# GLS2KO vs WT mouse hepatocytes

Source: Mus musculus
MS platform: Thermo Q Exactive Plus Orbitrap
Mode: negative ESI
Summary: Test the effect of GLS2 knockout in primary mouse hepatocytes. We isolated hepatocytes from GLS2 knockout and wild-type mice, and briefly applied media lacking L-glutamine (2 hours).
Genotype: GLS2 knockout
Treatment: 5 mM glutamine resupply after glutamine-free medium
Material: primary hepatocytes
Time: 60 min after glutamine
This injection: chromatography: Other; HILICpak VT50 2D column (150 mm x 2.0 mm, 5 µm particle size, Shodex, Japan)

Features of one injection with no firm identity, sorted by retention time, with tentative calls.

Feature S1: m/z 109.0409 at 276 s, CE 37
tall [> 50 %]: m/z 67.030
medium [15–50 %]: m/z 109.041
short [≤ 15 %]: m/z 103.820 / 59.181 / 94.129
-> Best ion formula, uncertain: C5H5N2O-. This ion alone may not settle the call. Confidence 0.89.
Peak formulas, by exact mass: 67.030 C3H3N2- loss of C2H2O; 109.041 C5H5N2O- (precursor)

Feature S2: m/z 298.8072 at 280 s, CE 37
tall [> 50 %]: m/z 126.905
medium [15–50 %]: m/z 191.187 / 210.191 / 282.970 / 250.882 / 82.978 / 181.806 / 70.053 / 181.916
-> Reads as inorganic or metal-containing ion. Confidence 0.65.

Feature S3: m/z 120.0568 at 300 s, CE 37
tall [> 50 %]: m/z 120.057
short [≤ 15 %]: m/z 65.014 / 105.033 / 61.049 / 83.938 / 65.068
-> Ion formula C6H6N3-; adduct and structure open.

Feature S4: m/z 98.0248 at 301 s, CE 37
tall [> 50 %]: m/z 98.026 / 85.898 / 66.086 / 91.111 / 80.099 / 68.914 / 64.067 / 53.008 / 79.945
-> Best ion formula, uncertain: C4H4NO2-. Much of the strong signal is not assigned to this ion.

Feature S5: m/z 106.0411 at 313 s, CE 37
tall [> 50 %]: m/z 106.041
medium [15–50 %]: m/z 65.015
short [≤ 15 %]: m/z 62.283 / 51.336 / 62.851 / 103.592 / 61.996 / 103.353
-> Best ion formula, uncertain: C5H4N3-. May be an in-source fragment. Confidence 0.89.
Peak formulas, by exact mass: 65.015 C3HN2- loss of C2H3N; 106.041 C5H4N3- (precursor)

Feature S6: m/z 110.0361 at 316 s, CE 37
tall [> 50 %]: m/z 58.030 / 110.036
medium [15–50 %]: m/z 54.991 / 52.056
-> Best ion formula, uncertain: C4H4N3O-.

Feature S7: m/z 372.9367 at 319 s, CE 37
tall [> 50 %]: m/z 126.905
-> Reads as inorganic or metal-containing ion. Confidence 0.65.

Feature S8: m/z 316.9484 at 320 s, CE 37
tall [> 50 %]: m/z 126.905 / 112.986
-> Reads as salt cluster ion (C5H5O10Na4-). Confidence 0.83. The spectrum may be mixed.

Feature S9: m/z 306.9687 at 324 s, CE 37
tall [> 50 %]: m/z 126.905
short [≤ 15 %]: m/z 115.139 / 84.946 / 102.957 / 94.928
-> Reads as inorganic or metal-containing ion. Confidence 0.65.

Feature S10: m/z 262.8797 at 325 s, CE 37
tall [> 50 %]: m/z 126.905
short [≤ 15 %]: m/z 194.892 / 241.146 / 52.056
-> Reads as inorganic or metal-containing ion. Confidence 0.65.

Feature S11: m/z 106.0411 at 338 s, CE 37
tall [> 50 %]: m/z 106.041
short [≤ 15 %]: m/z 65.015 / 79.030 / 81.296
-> Ion formula C5H4N3-; adduct and structure open. May be an in-source fragment. Confidence 1.00.
Peak formulas, by exact mass: 65.015 C3HN2- loss of C2H3N; 79.030 C4H3N2- loss of HCN; 106.041 C5H4N3- (precursor)

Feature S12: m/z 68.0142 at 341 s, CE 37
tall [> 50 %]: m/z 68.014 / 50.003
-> C3H2NO-; most likely C3H3NO as [M-H]-. No structure assigned. Confidence 0.90.
Peak formulas, by exact mass: 50.003 C3N- loss of H2O; 68.014 C3H2NO- (precursor)

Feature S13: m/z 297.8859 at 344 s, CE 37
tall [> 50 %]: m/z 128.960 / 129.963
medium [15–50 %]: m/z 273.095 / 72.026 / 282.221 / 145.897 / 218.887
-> Reads as inorganic or metal-containing ion. Confidence 0.65.

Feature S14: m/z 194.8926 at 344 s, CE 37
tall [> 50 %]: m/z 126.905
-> Reads as inorganic or metal-containing ion. Confidence 0.65.

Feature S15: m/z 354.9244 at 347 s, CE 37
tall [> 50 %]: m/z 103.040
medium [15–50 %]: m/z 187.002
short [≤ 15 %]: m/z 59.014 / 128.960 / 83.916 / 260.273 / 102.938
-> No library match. Formula: undetermined.
